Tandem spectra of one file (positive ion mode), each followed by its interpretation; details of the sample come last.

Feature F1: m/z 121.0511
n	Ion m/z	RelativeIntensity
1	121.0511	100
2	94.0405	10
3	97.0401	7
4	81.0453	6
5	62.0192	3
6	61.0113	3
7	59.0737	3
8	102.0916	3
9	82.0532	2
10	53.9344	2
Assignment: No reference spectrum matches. No formula scored well. Mass differences fit HCN to 94.0405. Fragments with one fitting formula: 94.0405 C4H4N3+.

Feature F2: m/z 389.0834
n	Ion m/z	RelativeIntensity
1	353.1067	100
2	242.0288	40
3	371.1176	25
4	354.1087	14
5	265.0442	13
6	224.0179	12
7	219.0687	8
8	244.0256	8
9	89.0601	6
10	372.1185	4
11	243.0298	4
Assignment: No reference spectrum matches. No formula scored well. Mass differences fit HCl to 353.1067. Fragments with one fitting formula: 89.0601 C4H9O2+.

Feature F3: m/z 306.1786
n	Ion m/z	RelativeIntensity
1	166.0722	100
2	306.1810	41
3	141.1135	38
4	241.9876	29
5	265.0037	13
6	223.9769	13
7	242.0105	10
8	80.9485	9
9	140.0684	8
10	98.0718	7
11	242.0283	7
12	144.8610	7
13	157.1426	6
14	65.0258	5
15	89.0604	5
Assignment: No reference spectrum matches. No formula scored well. Fragments with one fitting formula: 141.1135 C6H13N4+, 98.0718 C4H8N3+.

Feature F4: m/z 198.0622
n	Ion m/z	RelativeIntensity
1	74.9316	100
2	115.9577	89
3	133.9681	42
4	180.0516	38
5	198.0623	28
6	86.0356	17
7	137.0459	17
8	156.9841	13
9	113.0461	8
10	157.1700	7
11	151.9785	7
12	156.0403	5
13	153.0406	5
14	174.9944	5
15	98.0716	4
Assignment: Best ion formula, uncertain: C6H8N5O3+. The call may need more than this one scan. Much of the strong signal is not assigned to this ion.

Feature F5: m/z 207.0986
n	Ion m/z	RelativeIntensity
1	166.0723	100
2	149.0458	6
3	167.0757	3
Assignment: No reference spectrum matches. Formula candidates: C8H11N6O+ (score 0.29, explains 84%). Fragments with one fitting formula: 166.0723 C6H8N5O+, 149.0458 C6H5N4O+.

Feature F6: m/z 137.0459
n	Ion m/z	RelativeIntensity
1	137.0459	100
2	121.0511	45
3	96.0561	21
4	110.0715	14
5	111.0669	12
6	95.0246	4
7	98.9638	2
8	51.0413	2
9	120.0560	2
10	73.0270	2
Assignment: C5H5N4O+; most likely C5H4N4O as [M+H]+. No structure assigned.

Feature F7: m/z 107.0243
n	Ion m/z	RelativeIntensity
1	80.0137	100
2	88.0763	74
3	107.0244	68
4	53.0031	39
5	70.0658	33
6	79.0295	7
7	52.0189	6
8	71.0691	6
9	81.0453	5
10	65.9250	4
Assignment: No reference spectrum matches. No formula scored well. Mass differences fit HCN to 80.0137. Fragments with one fitting formula: 79.0295 C4H3N2+.

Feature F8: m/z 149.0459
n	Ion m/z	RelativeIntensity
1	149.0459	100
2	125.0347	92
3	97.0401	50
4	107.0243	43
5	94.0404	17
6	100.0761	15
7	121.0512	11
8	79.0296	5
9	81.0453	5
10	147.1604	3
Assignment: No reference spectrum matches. No formula scored well. Mass differences fit CO to 121.0512. Fragments with one fitting formula: 121.0512 C5H5N4+, 94.0404 C4H4N3+, 79.0296 C4H3N2+.
